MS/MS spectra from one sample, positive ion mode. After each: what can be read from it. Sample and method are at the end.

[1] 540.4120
57.0340 (100, C3H5O+), 87.0441 (73, C4H7O2+), 157.1223 (60, C9H17O2+), 59.0496 (44, C3H7O+), 115.0755 (20, C6H11O2+), 99.0806 (19, C6H11O+), 117.0912 (8, C6H13O2+), 81.0701 (7, C6H9+), 242.2858 (6, C16H36N+), 101.0961 (6, C6H13O+), 162.1119 (5, C7H16NO3+), 175.1330 (5, C9H19O3+), 525.5730 (4), 77.8770 (3)
-> Likely formula C27H54O9 ([M+NH4]+, ion C27H58NO9+). Class: Organooxygen compounds. Estimated probability 0.86. RT = 303 s.
Chance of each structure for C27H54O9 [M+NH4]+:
- 0.19 C=CCOCC(C)OCC(C)OCC(C)OCC(C)OCC(C)OCC(C)OCC(C)OCC(C)O (in silico)
- 0.03 C=CCOC(C)COC(C)COC(C)COC(C)COC(C)COC(C)COC(C)COC(C)CO (in silico)
- 0.78 other

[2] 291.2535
89.0598 (100), 71.0859 (78, C5H11+), 85.1013 (76, C6H13+), 57.0704 (75, C4H9+), 151.0965 (37, C6H15O4+), 133.0858 (16), 117.0701 (6), 224.0297 (6), 107.0700 (6, C4H11O3+), 99.1168 (5, C7H15+), 69.0703 (4, C5H9+), 81.0698 (4, C6H9+), 269.0583 (4), 121.0292 (4), 91.0544 (3), 55.0549 (3), 189.1273 (3), 67.0548 (3), 105.0338 (3), 105.0699 (3)
-> Tentatively 2-[2-(2-decoxyethoxy)ethoxy]ethanol, CCCCCCCCCCOCCOCCOCCO or a related isomer (C16H34O4, [M+H]+). Class: Organooxygen compounds. Estimated probability 0.53. RT = 304 s.
Chance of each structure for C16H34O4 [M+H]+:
- 0.53 2-[2-(2-decoxyethoxy)ethoxy]ethanol, CCCCCCCCCCOCCOCCOCCO
- 0.04 2-[2-(2-decan-2-yloxyethoxy)ethoxy]ethanol, CCCCCCCCC(C)OCCOCCOCCO
- 0.43 other

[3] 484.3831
89.0598 (100, C4H9O2+), 133.0860 (64, C6H13O3+), 71.0858 (45, C5H11+), 85.1013 (44, C6H13+), 57.0704 (32, C4H9+), 177.1122 (24, C8H17O4+), 467.3611 (15, C24H51O8+), 327.2011 (12, C14H31O8+), 83.0856 (10, C6H11+), 313.2737 (9), 117.0911 (9, C6H13O2+), 99.1170 (8, C7H15+), 141.1643 (5, C10H21+), 229.2165 (4, C14H29O2+), 273.2423 (4), 283.1765 (3), 364.2086 (3), 87.0442 (3), 107.0706 (2), 59.0498 (2), 73.0651 (2), 273.9664 (2), 333.2340 (2)
-> Tentatively CCCCCCCCCCOCCOCCOCCOCCOCCOCCOCCO or a related isomer (C24H50O8, [M+NH4]+). Class: Organooxygen compounds. Estimated probability 0.67. RT = 306 s.
Chance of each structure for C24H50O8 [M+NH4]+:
- 0.67 CCCCCCCCCCOCCOCCOCCOCCOCCOCCOCCO
- 0.33 other

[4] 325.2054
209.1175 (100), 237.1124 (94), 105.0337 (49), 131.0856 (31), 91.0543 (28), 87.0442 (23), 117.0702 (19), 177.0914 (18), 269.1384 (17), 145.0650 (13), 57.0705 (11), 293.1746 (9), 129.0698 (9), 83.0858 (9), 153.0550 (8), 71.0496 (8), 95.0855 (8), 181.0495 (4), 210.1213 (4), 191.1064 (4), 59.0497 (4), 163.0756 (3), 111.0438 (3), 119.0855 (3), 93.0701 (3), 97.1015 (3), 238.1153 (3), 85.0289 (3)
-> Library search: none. No confident formula. Fragments with one fitting formula: 131.0856 C10H11+, 117.0702 C9H9+, 95.0855 C7H11+, 91.0543 C7H7+, 87.0442 C4H7O2+, 83.0858 C6H11+, 71.0496 C4H7O+, 57.0705 C4H9+. Often a marker: 91.0543 (benzyl or tropylium); isomers are possible. RT = 306 s

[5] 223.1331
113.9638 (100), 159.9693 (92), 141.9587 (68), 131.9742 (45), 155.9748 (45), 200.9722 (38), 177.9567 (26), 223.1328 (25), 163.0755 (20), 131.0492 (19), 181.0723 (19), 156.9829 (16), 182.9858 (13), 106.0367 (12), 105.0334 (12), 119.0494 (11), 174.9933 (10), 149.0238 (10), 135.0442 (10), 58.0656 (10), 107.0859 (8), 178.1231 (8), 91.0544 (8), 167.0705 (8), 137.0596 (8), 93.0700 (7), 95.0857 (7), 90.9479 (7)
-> Ion formula probably C13H19O3+. This scan alone may not settle the call. Much of the strong signal is not assigned to this ion. RT = 306 s

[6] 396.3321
89.0598 (100, C4H9O2+), 133.0860 (67, C6H13O3+), 379.3074 (49, C20H43O6+), 85.1014 (43, C6H13+), 71.0859 (37, C5H11+), 239.1491 (36, C10H23O6+), 57.0704 (31, C4H9+), 177.1124 (16, C8H17O4+), 83.0858 (7, C6H11+), 195.1225 (6, C8H19O5+), 229.2164 (5), 141.1641 (5, C10H21+), 85.0286 (5, C4H5O2+), 99.1170 (4, C7H15+), 151.0970 (4, C6H15O4+), 380.3087 (4), 99.0443 (3), 73.0652 (3)
-> Tentatively 2-[2-[2-[2-(2-decoxyethoxy)ethoxy]ethoxy]ethoxy]ethanol, CCCCCCCCCCOCCOCCOCCOCCOCCO or a related isomer (C20H42O6, [M+NH4]+). Estimated probability 0.53. RT = 306 s.
Chance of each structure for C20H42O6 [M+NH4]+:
- 0.53 2-[2-[2-[2-(2-decoxyethoxy)ethoxy]ethoxy]ethoxy]ethanol, CCCCCCCCCCOCCOCCOCCOCCOCCO
- 0.06 CCCCC(C)CCCCOCCOCCOCCOCCOCCO
- 0.05 CCCCCCC(C)CCOCCOCCOCCOCCOCCO
- 0.04 CC(C)CCCCCCCOCCOCCOCCOCCOCCO
- 0.04 CCCCCC(C)CCCOCCOCCOCCOCCOCCO
- 0.28 other

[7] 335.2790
89.0598 (100), 85.1013 (48, C6H13+), 71.0859 (46, C5H11+), 57.0704 (38, C4H9+), 133.0859 (33), 195.1228 (33, C8H19O5+), 335.2780 (8, C18H39O5+ precursor), 107.0704 (7, C4H11O3+), 177.1123 (7), 151.0965 (6, C6H15O4+), 83.0858 (3), 81.0703 (2), 291.2519 (2), 129.0701 (2), 317.2099 (2)
-> Tentatively 2-[2-[2-(2-decoxyethoxy)ethoxy]ethoxy]ethanol, CCCCCCCCCCOCCOCCOCCOCCO or a related isomer (C18H38O5, [M+H]+). Class: Organooxygen compounds. Estimated probability 0.70. RT = 307 s.
Chance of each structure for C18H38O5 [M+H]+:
- 0.70 2-[2-[2-(2-decoxyethoxy)ethoxy]ethoxy]ethanol, CCCCCCCCCCOCCOCCOCCOCCO
- 0.30 other

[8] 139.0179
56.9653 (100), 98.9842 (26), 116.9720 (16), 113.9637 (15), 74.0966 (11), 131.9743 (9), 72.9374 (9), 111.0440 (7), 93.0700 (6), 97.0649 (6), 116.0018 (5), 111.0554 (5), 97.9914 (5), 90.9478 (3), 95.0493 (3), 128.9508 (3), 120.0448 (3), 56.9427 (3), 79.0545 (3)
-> Likely calcium adduct ion: CaC4H7N2O+. Estimated probability 0.79. RT = 307 s

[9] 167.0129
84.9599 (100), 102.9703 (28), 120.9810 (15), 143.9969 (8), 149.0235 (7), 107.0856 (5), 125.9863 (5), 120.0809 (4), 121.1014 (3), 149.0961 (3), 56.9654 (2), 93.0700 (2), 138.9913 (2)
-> Likely inorganic or metal-containing ion. Estimated probability 0.80. RT = 307 s

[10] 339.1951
131.0856 (100, C10H11+), 91.0543 (34, C7H7+), 129.0700 (24, C10H9+), 117.0700 (13, C9H9+), 141.0700 (10, C11H9+), 257.1328 (9, C20H17+), 71.0496 (8, C4H7O+), 231.1173 (8), 179.0856 (6, C14H11+), 219.1171 (6, C17H15+), 145.0650 (5, C10H9O+), 105.0336 (5, C7H5O+), 245.1324 (4, C19H17+), 205.1013 (4, C16H13+), 105.0701 (4), 143.0856 (4), 217.1012 (4), 167.0855 (3), 69.0703 (3), 132.0890 (3), 161.0961 (3), 275.1419 (3), 83.0858 (3), 147.0804 (3), 95.0857 (3), 216.0936 (3), 229.1013 (3), 169.1011 (3)
-> Likely formula C22H26O3 ([M+H]+, ion C22H27O3+). Estimated probability 0.76. RT = 307 s

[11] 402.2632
131.0856 (100, C10H11+), 129.0700 (85, C10H9+), 161.0963 (54, C11H13O+), 117.0698 (28, C9H9+), 91.0543 (16, C7H7+), 177.0916 (14, C11H13O2+), 105.0336 (11, C7H5O+), 257.1331 (10), 245.1325 (8), 147.0806 (8, C10H11O+), 145.0650 (7, C10H9O+), 141.0703 (6, C11H9+), 71.0495 (4), 121.0648 (4), 105.0702 (3), 143.0857 (3), 132.0889 (3), 130.0734 (2), 275.1430 (2), 219.1173 (2), 169.1016 (2)
-> Composition C24H36NO4+; not identified further. This scan alone may not settle the call. Estimated probability 0.92. RT = 308 s

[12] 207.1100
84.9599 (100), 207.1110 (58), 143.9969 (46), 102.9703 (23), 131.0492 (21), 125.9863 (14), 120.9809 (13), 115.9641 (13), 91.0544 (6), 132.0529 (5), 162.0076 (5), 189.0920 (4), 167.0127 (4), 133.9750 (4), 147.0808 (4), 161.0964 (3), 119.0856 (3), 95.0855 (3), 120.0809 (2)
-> Ion formula probably C9H16N2NaO2+. Another ion of the same compound would help confirm this. Much of the strong signal is not assigned to this ion. RT = 308 s

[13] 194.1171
194.1176 (100, C11H16NO2+ precursor), 135.0441 (53, C8H7O2+), 105.0335 (27, C7H5O+), 133.0650 (19, C9H9O+), 58.0657 (16, C3H8N+), 119.0495 (10, C8H7O+), 133.1011 (8, C10H13+), 167.0709 (8), 89.0597 (7), 111.9684 (7), 177.0549 (7), 91.0542 (7, C7H7+), 135.1166 (6, C10H15+), 95.0491 (6, C6H7O+), 149.0598 (6, C9H9O2+), 139.1117 (5, C9H15O+), 120.0442 (5, C7H6NO+), 112.9669 (5), 93.0699 (5, C7H9+), 153.0547 (5), 129.9786 (4), 105.0701 (4, C8H9+), 107.0494 (4, C7H7O+), 107.0855 (2), 79.0543 (2), 95.0855 (2), 76.0396 (2), 177.0912 (2)
-> Ion formula probably C11H16NO2+. Estimated probability 0.57. RT = 308 s

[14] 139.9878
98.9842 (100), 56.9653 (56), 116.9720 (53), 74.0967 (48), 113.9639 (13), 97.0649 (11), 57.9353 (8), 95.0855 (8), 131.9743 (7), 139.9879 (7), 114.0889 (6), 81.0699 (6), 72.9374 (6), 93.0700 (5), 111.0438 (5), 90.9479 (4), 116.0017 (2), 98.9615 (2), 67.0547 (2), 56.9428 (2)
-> Likely inorganic or metal-containing ion. This scan alone may not settle the call. Estimated probability 0.78. RT = 310 s

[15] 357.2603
357.2609 (100, C18H38NaO5+ precursor), 121.1011 (10, C9H13+), 95.0858 (9, C7H11+), 81.0701 (9, C6H9+), 129.0697 (5), 135.1167 (4, C10H15+), 131.0855 (4, C10H11+), 67.0545 (4, C5H7+), 137.1329 (4, C10H17+), 339.2298 (3), 93.0702 (3, C7H9+), 69.0705 (3, C5H9+), 109.1011 (3, C8H13+), 97.1014 (3, C7H13+), 57.0703 (3, C4H9+), 214.0509 (3), 149.1317 (3, C11H17+), 99.0441 (3, C5H7O2+), 68.9205 (2), 118.9641 (2)
-> Tentatively 2-[2-[2-(2-decoxyethoxy)ethoxy]ethoxy]ethanol, CCCCCCCCCCOCCOCCOCCOCCO or a related isomer (C18H38O5, [M+Na]+). Another ion of the same compound would help confirm this. Estimated probability 0.63. RT = 311 s

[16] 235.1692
235.1694 (100, C15H23O2+ precursor), 179.1067 (25, C11H15O2+), 57.0704 (17, C4H9+), 91.0544 (2, C7H7+), 123.0442 (2, C7H7O2+), 117.0697 (2, C9H9+), 180.1099 (1), 131.0858 (1, C10H11+), 105.0697 (1), 81.0701 (1), 109.1012 (1), 119.0856 (1)
-> Tentatively 3,5-Ditert-butyl-4-hydroxybenzaldehyde, CC(C)(C)c1cc(C=O)cc(C(C)(C)C)c1O or a related isomer (C15H22O2, [M+H]+). Estimated probability 0.58. RT = 312 s.
Chance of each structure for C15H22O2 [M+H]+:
- 0.44 3,5-Ditert-butyl-4-hydroxybenzaldehyde, CC(C)(C)c1cc(C=O)cc(C(C)(C)C)c1O
- 0.06 3,5-Di-tert-butylsalicylaldehyde, CC(C)(C)c1cc(C=O)c(O)c(C(C)(C)C)c1
- 0.50 other

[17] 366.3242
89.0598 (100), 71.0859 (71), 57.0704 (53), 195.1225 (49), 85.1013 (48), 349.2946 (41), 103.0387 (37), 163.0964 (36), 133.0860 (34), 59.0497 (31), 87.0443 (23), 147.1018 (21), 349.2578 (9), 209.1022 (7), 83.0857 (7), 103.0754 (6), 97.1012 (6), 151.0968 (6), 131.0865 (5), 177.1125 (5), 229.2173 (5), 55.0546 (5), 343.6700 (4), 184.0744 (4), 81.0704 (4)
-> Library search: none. No confident formula. Fragments with one fitting formula: 131.0865 C10H11+, 103.0387 C4H7O3+, 97.1012 C7H13+, 89.0598 C4H9O2+, 87.0443 C4H7O2+, 85.1013 C6H13+, 83.0857 C6H11+, 71.0859 C5H11+, 59.0497 C3H7O+, 57.0704 C4H9+. Often a marker: 89.0598 (polyethylene glycol unit); isomers are possible. RT = 314 s

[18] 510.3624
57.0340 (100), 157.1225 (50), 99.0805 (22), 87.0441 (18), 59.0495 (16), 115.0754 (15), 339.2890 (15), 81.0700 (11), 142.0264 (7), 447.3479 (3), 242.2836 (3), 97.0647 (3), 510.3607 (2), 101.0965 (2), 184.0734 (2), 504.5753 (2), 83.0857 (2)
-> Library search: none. Tentative formulas, best first: C25H52NO9+, score 0.40; C29H52NO4S+, score 0.28. Fragments with one fitting formula: 87.0441 C4H7O2+, 81.0700 C6H9+, 59.0495 C3H7O+, 57.0340 C3H5O+. RT = 314 s

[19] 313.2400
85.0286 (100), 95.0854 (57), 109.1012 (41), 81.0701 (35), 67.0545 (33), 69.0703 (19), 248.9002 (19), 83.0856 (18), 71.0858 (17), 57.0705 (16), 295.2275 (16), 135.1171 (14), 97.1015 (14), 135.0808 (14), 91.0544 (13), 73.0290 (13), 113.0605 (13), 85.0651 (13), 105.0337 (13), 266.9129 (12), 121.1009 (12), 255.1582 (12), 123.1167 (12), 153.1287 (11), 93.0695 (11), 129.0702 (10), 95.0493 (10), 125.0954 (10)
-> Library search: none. No confident formula. Fragments with one fitting formula: 135.1171 C10H15+, 123.1167 C9H15+, 121.1009 C9H13+, 113.0605 C6H9O2+, 109.1012 C8H13+, 97.1015 C7H13+, 95.0854 C7H11+, 93.0695 C7H9+, 91.0544 C7H7+, 85.0651 C5H9O+, 85.0286 C4H5O2+, 83.0856 C6H11+, 81.0701 C6H9+, 73.0290 C3H5O2+, 71.0858 C5H11+, 69.0703 C5H9+, 67.0545 C5H7+, 57.0705 C4H9+. RT = 315 s

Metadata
Organism: Homo sapiens
MS platform: Q Exactive
Preparation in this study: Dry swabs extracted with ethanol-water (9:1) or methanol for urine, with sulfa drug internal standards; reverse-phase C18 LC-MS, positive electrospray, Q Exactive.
This injection: clinical group: healthy; extract: methanol; method: C18 positive ESI, Q Exactive; material: urine
Data set: Amerindians UrbanizationGradient
